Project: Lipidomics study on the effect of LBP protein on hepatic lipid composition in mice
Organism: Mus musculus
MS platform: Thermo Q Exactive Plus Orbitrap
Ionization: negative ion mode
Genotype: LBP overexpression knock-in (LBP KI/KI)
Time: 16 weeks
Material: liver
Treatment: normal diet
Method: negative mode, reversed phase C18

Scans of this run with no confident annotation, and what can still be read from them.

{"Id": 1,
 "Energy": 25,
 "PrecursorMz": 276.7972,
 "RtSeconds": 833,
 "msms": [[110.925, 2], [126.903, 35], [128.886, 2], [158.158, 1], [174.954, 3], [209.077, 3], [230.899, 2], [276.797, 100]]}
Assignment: Likely inorganic or metal-containing ion. This scan alone may not settle the call. Confidence 0.78.

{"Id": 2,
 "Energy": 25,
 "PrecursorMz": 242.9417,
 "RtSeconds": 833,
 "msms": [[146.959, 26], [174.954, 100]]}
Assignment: Likely inorganic or metal-containing ion. This scan alone may not settle the call. Confidence 0.78.

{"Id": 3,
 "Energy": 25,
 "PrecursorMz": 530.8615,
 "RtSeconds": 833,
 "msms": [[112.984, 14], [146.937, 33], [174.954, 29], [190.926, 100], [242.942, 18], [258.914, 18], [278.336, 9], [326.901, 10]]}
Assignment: Likely inorganic or metal-containing ion. Confidence 0.80.
